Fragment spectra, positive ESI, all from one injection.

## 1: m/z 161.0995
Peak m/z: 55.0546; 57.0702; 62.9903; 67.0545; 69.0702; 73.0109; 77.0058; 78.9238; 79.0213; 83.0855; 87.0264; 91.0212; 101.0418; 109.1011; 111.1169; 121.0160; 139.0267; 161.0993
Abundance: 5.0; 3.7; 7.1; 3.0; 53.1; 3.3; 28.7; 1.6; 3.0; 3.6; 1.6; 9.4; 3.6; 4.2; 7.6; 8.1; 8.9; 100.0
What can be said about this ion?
Peaks explained: 111.1169 C8H15+, 91.0212 C3H7OS+, 77.0058 C2H5OS+, 69.0702 C5H9+, 62.9903 CH3OS+, 55.0546 C4H7+. Likely formula C8H16OS ([M+H]+, ion C8H17OS+). (p = 0.85). tR 4.1 min.
Candidates for C8H16OS [M+H]+, with the chance of each: 1-sulfinyloctane, CCCCCCCC=S=O, p=0.22; 3-butyl-1-oxido-2,3,4,5-tetrahydrothiophen-1-ium, CCCCC1CC[S+]([O-])C1, p=0.04; 2,4,6-trimethylthiane 1-oxide, CC1CC(C)S(=O)C(C)C1, p=0.04; none of these, p=0.70

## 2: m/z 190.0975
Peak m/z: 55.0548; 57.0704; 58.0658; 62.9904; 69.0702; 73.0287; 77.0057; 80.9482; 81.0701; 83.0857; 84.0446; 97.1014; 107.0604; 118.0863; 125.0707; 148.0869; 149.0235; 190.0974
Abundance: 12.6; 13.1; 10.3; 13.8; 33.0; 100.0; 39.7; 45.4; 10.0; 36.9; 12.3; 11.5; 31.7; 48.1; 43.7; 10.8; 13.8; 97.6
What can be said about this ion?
Losses from the precursor: C2H2O to 148.0869. Likely formula C10H11N3O ([M+H]+, ion C10H12N3O+). tR 4.1 min.

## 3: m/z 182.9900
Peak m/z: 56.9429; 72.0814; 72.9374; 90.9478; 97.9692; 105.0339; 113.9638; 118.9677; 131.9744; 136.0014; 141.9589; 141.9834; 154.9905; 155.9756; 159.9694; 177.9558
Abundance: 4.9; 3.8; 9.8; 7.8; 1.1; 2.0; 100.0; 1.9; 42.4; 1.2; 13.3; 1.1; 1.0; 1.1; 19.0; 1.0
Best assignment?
Reads as inorganic or metal-containing ion. (p = 0.80). tR 4.1 min.

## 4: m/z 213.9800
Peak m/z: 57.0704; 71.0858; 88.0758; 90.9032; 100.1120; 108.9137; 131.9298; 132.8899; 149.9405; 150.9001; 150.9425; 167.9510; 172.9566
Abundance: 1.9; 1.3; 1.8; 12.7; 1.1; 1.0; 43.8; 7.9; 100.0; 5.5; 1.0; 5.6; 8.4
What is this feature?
Reads as inorganic or metal-containing ion. (p = 0.80). tR 4.0 min.

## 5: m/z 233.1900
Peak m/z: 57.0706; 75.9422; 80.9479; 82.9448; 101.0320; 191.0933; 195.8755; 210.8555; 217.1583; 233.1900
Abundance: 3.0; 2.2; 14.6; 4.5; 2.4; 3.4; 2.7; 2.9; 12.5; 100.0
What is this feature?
Best ion formula, uncertain: C16H25O+. A better scan would help confirm this. tR 4.1 min.

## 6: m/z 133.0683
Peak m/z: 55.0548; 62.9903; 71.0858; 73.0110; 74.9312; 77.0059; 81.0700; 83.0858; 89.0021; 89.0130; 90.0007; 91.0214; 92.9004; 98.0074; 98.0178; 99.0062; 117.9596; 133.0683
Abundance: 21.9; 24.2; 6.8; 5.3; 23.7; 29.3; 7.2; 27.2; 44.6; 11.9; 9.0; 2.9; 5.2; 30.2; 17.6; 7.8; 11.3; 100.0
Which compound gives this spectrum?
Losses from the precursor: C4H8 to 77.0059. Fragments: 83.0858 C6H11+, 77.0059 C2H5OS+, 62.9903 CH3OS+, 55.0548 C4H7+. Likely formula C6H12OS ([M+H]+, ion C6H13OS+). tR 4.1 min.

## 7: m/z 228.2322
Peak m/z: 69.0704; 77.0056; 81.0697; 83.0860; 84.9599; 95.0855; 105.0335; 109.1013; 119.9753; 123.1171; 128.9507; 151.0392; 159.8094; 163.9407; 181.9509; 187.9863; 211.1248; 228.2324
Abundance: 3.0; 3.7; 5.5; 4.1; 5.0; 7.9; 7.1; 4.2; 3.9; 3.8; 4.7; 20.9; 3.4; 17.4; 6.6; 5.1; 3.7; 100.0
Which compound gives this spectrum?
Best ion formula, uncertain: C14H30NO+. This spectrum alone may not be enough to confirm it. tR 4.1 min.

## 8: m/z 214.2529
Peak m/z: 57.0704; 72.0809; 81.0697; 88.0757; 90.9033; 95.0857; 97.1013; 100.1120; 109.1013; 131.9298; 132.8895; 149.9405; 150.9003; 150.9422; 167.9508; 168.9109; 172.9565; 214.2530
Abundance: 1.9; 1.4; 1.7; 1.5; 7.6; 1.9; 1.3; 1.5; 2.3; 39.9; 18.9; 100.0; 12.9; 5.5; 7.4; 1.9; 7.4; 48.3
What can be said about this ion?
Best ion formula, uncertain: C14H32N+. Some main peaks are unassigned, so the spectrum may be mixed. tR 4.1 min.

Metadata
MS platform: Q Exactive
Run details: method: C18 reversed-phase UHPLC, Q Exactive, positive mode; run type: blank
Project: EMP 500 Metabolomics
Accession: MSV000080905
